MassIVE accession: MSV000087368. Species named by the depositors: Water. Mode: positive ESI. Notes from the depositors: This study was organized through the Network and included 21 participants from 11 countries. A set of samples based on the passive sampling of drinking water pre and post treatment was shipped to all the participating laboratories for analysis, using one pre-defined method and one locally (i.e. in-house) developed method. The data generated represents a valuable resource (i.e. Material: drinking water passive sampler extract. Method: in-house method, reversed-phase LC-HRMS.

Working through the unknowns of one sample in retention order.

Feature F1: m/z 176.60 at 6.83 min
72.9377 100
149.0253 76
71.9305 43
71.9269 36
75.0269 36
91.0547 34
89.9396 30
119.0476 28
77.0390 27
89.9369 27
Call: Reads as inorganic or metal-containing ion. A better scan would help confirm this. Confidence 0.78.

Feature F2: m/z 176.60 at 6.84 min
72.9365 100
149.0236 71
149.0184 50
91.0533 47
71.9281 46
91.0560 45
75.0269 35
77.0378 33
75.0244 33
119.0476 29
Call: Reads as inorganic or metal-containing ion. A better scan would help confirm this. Confidence 0.78.

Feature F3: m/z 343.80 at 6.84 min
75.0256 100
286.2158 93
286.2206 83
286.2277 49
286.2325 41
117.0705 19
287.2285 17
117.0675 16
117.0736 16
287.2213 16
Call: Not annotated.

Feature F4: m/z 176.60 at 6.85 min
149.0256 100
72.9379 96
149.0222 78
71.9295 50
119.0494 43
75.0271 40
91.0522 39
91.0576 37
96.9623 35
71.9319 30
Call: Reads as inorganic or metal-containing ion. A better scan would help confirm this. Confidence 0.78.

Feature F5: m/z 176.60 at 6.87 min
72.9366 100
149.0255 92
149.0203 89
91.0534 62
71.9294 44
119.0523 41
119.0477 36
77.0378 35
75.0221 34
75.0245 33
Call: Reads as inorganic or metal-containing ion. A better scan would help confirm this. Confidence 0.78.

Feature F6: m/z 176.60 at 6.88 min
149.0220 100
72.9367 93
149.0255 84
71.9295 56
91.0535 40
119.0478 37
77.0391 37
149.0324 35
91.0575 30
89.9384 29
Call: Reads as inorganic or metal-containing ion. A better scan would help confirm this. Confidence 0.78.

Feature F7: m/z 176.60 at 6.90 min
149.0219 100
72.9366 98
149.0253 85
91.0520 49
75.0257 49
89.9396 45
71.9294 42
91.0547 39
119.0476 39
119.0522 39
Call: Reads as inorganic or metal-containing ion. A better scan would help confirm this. Confidence 0.78.

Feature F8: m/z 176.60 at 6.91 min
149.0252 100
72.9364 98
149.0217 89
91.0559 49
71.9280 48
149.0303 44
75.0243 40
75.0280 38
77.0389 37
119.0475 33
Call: Reads as inorganic or metal-containing ion. A better scan would help confirm this. Confidence 0.78.

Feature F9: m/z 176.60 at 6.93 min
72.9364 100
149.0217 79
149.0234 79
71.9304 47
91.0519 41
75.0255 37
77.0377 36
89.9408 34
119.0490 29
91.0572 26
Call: Reads as inorganic or metal-containing ion. A better scan would help confirm this. Confidence 0.78.

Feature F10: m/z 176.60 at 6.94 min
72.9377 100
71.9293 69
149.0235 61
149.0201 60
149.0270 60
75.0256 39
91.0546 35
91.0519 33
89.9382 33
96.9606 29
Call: Reads as inorganic or metal-containing ion. A better scan would help confirm this. Confidence 0.78.

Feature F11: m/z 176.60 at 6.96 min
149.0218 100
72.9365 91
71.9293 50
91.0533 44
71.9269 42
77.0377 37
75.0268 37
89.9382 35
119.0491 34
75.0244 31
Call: Reads as inorganic or metal-containing ion. A better scan would help confirm this. Confidence 0.78.

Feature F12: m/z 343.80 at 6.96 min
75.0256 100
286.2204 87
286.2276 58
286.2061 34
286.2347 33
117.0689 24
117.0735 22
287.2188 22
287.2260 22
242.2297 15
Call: Not annotated.

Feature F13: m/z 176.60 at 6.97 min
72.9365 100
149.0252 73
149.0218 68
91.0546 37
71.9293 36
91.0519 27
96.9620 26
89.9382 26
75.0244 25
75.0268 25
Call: Reads as inorganic or metal-containing ion. A better scan would help confirm this. Confidence 0.78.

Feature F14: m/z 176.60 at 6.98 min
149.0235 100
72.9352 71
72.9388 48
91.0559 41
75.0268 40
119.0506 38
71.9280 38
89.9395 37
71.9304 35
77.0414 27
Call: Reads as inorganic or metal-containing ion. A better scan would help confirm this. Confidence 0.78.

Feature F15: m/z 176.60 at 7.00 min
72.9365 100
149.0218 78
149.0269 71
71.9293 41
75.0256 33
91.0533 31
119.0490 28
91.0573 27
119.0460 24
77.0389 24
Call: Reads as inorganic or metal-containing ion. A better scan would help confirm this. Confidence 0.78.

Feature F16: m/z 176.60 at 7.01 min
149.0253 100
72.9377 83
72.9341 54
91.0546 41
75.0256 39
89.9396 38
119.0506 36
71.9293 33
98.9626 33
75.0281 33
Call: Reads as inorganic or metal-containing ion. A better scan would help confirm this. Confidence 0.78.

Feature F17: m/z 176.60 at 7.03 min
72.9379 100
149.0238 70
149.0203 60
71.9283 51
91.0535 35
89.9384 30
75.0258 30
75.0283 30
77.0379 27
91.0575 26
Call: Reads as inorganic or metal-containing ion. A better scan would help confirm this. Confidence 0.78.

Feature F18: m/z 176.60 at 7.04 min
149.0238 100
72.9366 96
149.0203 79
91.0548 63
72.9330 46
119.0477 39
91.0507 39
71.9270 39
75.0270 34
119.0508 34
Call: Reads as inorganic or metal-containing ion. A better scan would help confirm this. Confidence 0.78.

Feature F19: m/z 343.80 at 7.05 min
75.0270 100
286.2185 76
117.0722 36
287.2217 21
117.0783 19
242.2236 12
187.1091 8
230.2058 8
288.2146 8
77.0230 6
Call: Low-mass fragments fit 77.0230 C2H5O3+.

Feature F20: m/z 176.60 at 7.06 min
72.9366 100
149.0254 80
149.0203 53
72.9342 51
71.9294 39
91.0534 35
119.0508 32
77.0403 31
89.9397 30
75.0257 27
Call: Reads as inorganic or metal-containing ion. A better scan would help confirm this. Confidence 0.78.

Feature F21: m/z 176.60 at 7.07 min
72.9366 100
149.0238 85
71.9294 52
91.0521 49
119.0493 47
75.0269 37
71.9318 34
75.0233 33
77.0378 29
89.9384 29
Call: Reads as inorganic or metal-containing ion. A better scan would help confirm this. Confidence 0.78.

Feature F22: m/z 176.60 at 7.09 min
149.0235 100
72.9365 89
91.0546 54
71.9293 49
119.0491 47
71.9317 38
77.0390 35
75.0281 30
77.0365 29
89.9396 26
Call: Reads as inorganic or metal-containing ion. A better scan would help confirm this. Confidence 0.78.

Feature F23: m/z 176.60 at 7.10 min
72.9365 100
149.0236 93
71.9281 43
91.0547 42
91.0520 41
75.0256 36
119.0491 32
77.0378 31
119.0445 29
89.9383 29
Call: Reads as inorganic or metal-containing ion. A better scan would help confirm this. Confidence 0.78.

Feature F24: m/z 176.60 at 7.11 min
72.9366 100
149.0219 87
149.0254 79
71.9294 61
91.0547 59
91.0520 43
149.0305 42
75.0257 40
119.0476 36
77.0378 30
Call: Reads as inorganic or metal-containing ion. A better scan would help confirm this. Confidence 0.78.

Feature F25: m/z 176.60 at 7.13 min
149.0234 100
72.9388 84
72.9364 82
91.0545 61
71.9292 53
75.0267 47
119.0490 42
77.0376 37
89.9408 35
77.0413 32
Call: Reads as inorganic or metal-containing ion. A better scan would help confirm this. Confidence 0.78.

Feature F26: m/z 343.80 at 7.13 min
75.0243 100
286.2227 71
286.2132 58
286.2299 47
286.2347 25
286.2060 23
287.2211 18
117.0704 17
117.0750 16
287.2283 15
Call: Low-mass fragments fit 117.0704 C9H9+.

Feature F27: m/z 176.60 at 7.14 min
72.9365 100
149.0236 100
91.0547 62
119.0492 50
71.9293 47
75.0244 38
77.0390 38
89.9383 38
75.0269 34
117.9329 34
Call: Reads as inorganic or metal-containing ion. A better scan would help confirm this. Confidence 0.78.

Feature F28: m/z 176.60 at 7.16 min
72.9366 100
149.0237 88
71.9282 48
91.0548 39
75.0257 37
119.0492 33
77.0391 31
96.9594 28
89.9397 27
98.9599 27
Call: Reads as inorganic or metal-containing ion. A better scan would help confirm this. Confidence 0.78.

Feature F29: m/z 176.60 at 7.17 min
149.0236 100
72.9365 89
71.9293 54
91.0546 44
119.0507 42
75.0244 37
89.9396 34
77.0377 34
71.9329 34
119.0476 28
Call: Reads as inorganic or metal-containing ion. A better scan would help confirm this. Confidence 0.78.

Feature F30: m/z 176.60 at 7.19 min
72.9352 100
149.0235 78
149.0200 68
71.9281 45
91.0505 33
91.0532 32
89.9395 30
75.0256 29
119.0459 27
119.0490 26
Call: Reads as inorganic or metal-containing ion. A better scan would help confirm this. Confidence 0.78.

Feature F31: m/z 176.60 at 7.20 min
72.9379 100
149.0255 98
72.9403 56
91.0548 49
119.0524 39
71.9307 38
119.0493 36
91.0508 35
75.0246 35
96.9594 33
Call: Reads as inorganic or metal-containing ion. A better scan would help confirm this. Confidence 0.78.

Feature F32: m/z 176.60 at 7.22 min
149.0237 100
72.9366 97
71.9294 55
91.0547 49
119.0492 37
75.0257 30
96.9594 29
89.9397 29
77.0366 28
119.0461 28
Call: Reads as inorganic or metal-containing ion. A better scan would help confirm this. Confidence 0.78.

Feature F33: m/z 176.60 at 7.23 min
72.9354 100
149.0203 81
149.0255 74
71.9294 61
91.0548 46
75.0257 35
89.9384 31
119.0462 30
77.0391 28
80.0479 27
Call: Reads as inorganic or metal-containing ion. A better scan would help confirm this. Confidence 0.78.

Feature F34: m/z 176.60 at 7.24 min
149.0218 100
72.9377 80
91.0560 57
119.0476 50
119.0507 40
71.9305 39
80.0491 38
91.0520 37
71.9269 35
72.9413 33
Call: Reads as inorganic or metal-containing ion. A better scan would help confirm this. Confidence 0.78.
